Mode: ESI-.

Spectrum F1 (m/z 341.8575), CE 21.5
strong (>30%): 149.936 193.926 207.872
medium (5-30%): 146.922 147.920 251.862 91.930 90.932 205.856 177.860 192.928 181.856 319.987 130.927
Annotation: Reads as inorganic or metal-containing ion. RT 2.7 min.

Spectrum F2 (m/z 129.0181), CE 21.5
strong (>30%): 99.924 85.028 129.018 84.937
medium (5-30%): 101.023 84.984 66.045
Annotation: Reads as inorganic or metal-containing ion. The spectrum may be mixed. RT 2.7 min.

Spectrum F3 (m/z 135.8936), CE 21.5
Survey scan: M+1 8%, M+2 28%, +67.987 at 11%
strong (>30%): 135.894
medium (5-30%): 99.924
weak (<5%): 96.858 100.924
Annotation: Reads as inorganic or metal-containing ion. This scan alone may not settle the call. RT 2.7 min.

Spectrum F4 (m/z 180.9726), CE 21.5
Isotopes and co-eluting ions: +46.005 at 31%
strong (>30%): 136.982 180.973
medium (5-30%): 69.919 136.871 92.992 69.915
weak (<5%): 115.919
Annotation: Reads as inorganic or metal-containing ion. RT 2.7 min.

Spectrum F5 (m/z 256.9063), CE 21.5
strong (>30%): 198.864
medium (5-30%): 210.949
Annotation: Reads as inorganic or metal-containing ion. This scan alone may not settle the call. RT 2.7 min.

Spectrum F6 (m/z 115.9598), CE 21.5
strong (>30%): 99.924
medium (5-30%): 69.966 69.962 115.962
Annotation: Reads as inorganic or metal-containing ion. The spectrum may be mixed. RT 2.7 min.

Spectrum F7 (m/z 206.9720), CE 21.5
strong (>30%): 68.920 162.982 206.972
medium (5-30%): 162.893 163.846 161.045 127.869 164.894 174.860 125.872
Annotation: Reads as inorganic or metal-containing ion. This scan alone may not settle the call. The spectrum may be mixed. RT 2.7 min.

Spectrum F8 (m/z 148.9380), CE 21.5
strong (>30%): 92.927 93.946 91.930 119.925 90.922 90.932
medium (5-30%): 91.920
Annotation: Reads as inorganic or metal-containing ion. The spectrum may be mixed. RT 2.7 min.

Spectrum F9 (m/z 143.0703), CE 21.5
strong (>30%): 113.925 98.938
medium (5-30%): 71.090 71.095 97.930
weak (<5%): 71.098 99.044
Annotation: Reads as inorganic or metal-containing ion. The spectrum may be mixed. RT 2.7 min.

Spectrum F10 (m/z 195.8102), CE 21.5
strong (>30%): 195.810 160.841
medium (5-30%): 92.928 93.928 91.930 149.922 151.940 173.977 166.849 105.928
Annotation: Reads as inorganic or metal-containing ion. RT 2.8 min.

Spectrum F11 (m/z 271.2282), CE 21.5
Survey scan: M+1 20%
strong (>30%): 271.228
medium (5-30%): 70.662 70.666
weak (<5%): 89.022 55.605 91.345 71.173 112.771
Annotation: Composition C16H31O3-; not identified further. This scan alone may not settle the call. RT 2.8 min.

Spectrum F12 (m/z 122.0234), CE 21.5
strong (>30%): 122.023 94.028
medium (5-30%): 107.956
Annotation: Reads as inorganic or metal-containing ion. This scan alone may not settle the call. RT 2.8 min.

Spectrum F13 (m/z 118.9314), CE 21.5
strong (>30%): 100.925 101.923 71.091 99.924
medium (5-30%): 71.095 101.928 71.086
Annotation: Reads as inorganic or metal-containing ion. The spectrum may be mixed. RT 2.8 min.

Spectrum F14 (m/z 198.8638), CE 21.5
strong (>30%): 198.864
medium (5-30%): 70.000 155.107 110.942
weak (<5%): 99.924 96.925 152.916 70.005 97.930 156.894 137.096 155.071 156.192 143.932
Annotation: Reads as inorganic or metal-containing ion. RT 2.8 min.

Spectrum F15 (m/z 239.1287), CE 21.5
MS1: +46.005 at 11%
strong (>30%): 195.138 [C12H19O2- (loss of CO2)] 239.128 [precursor] 71.075
medium (5-30%): 223.029 154.062 112.985 102.105
Annotation: C13H19O4-; most likely C13H20O4 as [M-H]-. No structure assigned. This scan alone may not settle the call. RT 2.8 min.
Ranked candidates for C13H20O4 [M-H]-: CC(C)CC(=O)C1=C(O)C(CC(C)C)OC1=O, p=6% | CC(C)(C)C(=O)C1(O)OC(=O)C=C1C(C)(C)C (in silico), p=6% | something else, p=88%

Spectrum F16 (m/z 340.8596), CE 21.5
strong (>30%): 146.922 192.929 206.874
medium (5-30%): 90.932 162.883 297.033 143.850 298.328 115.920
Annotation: Reads as inorganic or metal-containing ion. The spectrum may be mixed. RT 2.8 min.

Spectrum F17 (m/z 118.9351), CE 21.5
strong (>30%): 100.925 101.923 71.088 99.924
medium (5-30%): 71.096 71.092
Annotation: Reads as inorganic or metal-containing ion. This scan alone may not settle the call. The spectrum may be mixed. RT 2.8 min.

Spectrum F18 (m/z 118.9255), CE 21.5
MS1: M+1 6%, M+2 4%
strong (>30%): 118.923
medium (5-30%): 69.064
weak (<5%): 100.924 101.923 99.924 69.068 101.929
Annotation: Reads as inorganic or metal-containing ion. This scan alone may not settle the call. RT 2.8 min.

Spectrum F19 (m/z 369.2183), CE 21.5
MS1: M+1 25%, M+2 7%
strong (>30%): 295.182 [C19H23N2O- (loss of C3H6O2)] 233.166 [C14H21N2O-] 93.031 347.266 139.908
Annotation: Tentative composition C22H29N2O3-. RT 2.8 min.

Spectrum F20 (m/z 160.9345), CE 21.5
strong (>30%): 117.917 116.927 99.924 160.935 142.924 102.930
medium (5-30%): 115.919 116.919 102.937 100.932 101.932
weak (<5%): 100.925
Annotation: Reads as inorganic or metal-containing ion. The spectrum may be mixed. RT 2.8 min.

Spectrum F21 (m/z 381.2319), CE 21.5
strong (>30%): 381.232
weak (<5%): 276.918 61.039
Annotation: Tentative composition C18H37O6S-. This ion alone may not settle the call. RT 2.8 min.

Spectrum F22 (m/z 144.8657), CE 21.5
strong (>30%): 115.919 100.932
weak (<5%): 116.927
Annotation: Reads as inorganic or metal-containing ion. The spectrum may be mixed. RT 2.8 min.

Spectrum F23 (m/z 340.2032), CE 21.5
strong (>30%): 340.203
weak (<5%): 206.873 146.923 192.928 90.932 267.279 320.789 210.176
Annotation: Tentative composition C19H31O3S-. What was isolated is the M+1 isotope of that ion. The spectrum may be mixed. RT 2.8 min.

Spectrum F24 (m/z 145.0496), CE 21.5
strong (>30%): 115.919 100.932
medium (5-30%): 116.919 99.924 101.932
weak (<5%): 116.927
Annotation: Reads as inorganic or metal-containing ion. The spectrum may be mixed. RT 2.9 min.

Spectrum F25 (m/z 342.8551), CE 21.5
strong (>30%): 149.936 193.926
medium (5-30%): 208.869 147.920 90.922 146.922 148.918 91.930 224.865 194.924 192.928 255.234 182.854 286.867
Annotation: Reads as inorganic or metal-containing ion. RT 2.9 min.

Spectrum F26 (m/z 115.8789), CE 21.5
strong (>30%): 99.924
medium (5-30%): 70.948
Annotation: Reads as inorganic or metal-containing ion. This scan alone may not settle the call. The spectrum may be mixed. RT 2.9 min.

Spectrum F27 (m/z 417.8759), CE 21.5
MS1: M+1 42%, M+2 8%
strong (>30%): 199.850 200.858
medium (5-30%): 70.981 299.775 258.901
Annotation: Reads as inorganic or metal-containing ion. RT 2.9 min.

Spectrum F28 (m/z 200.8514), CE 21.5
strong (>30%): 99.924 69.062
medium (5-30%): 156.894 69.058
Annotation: Reads as inorganic or metal-containing ion. This scan alone may not settle the call. The spectrum may be mixed. RT 2.9 min.

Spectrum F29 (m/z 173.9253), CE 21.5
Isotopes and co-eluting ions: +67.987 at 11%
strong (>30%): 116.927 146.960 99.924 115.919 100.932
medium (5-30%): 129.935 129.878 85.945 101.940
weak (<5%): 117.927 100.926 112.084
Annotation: Reads as inorganic or metal-containing ion. RT 2.9 min.

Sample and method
Sample origin: Solanum lycopersicum
MS platform: Thermo Q Exactive Plus Orbitrap
Material: roots
Method: C30 reversed phase, negative mode
Extract: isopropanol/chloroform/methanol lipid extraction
Treatment: control (no waterlogging)
Strain: Moneymaker
Sample: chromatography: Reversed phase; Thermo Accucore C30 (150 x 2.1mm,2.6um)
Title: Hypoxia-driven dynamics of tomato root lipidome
